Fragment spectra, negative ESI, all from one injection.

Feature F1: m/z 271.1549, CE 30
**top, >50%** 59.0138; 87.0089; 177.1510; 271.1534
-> Best ion formula, uncertain: C14H23O5-. Confidence 0.72. The spectrum may be mixed. tR 0.6 min.
Peaks: 271.1534 precursor; 87.0089 C3H3O3-; 59.0138 C2H3O2-

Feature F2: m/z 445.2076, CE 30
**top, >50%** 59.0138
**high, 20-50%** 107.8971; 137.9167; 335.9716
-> Best ion formula, uncertain: C21H33O10-. This scan alone may not settle the call. Confidence 0.83. The spectrum may be mixed. tR 0.6 min.
Peaks: 59.0138 C2H3O2-

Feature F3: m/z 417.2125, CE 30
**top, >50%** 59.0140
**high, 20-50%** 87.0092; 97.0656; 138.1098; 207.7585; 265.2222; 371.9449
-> Best ion formula, uncertain: C20H33O9-. Confidence 0.80. tR 0.6 min.
Peaks: 97.0656 C6H9O-; 87.0092 C3H3O3-; 59.0140 C2H3O2-

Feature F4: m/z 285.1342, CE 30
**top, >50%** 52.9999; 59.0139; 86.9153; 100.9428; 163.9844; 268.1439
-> Best ion formula, uncertain: C14H21O6-. This scan alone may not settle the call. The spectrum may be mixed. tR 0.6 min.

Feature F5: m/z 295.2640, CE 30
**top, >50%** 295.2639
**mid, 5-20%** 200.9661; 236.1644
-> Best ion formula, uncertain: C19H35O2-. This scan alone may not settle the call. tR 0.6 min.

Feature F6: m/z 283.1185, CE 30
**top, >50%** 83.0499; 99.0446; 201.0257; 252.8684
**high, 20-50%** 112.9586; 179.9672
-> Best ion formula, uncertain: C14H19O6-. This scan alone may not settle the call. The spectrum may be mixed. tR 0.6 min.

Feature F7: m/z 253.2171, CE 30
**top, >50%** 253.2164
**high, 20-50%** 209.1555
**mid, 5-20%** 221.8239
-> The ion is C16H29O2-. This scan alone may not settle the call. Confidence 0.98. The spectrum may be mixed. tR 0.6 min.
Peaks: 253.2164 precursor; 209.1555 C13H21O2- (loss of C3H8)

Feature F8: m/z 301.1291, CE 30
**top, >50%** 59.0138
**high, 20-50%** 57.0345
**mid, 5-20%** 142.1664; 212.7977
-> Best ion formula, uncertain: C14H21O7-. Confidence 0.89. The spectrum may be mixed. tR 0.6 min.
Peaks: 59.0138 C2H3O2-; 57.0345 C3H5O-

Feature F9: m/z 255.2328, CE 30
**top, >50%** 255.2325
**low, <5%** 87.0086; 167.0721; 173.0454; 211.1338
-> Best ion formula, uncertain: C16H31O2-. This scan alone may not settle the call. tR 0.6 min.

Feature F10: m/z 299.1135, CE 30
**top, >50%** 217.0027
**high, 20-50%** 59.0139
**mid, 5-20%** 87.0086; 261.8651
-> Best ion formula, uncertain: C14H19O7-. Another ion of the same compound would help confirm this. The spectrum may be mixed. tR 0.6 min.

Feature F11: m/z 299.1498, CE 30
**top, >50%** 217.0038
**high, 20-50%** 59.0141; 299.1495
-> Best ion formula, uncertain: C15H23O6-. Another ion of the same compound would help confirm this. The spectrum may be mixed. tR 0.6 min.

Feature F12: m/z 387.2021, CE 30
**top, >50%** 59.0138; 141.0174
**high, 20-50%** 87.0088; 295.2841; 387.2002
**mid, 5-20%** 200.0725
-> Best ion formula, uncertain: C19H31O8-. Confidence 0.87. The spectrum may be mixed. tR 0.6 min.
Peaks: 387.2002 precursor; 87.0088 C3H3O3-; 59.0138 C2H3O2-

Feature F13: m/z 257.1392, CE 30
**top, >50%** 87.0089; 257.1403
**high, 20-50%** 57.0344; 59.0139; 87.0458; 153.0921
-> Ion C13H21O5-, likely [M-H]- of C13H22O5; structure open. Confidence 0.72. The spectrum may be mixed. tR 0.6 min.
Peaks: 257.1403 precursor; 153.0921 C9H13O2-; 87.0458 C4H7O2-; 87.0089 C3H3O3-; 59.0139 C2H3O2-; 57.0344 C3H5O-

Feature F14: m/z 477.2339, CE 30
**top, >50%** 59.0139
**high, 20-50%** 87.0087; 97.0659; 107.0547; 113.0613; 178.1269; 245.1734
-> Best ion formula, uncertain: C22H37O11-. Confidence 0.62. tR 0.6 min.
Peaks: 113.0613 C6H9O2-; 97.0659 C6H9O-; 87.0087 C3H3O3-; 59.0139 C2H3O2-

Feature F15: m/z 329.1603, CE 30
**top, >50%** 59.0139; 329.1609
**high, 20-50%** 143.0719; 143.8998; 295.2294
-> Best ion formula, uncertain: C16H25O7-. Confidence 0.84. tR 0.6 min.
Peaks: 329.1609 precursor; 143.0719 C7H11O3-; 59.0139 C2H3O2-

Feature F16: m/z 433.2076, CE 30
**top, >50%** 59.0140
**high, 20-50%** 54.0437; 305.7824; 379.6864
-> Best ion formula, uncertain: C20H33O10-. Confidence 0.85. tR 0.6 min.
Peaks: 59.0140 C2H3O2-

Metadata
Acquired on: Thermo Orbitrap ID-X Tribrid
Study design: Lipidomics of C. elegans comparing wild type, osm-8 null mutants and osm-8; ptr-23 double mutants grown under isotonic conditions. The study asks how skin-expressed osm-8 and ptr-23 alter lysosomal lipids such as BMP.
Run type: pooled QC
Method: negative mode lipidomics, C18
Sample: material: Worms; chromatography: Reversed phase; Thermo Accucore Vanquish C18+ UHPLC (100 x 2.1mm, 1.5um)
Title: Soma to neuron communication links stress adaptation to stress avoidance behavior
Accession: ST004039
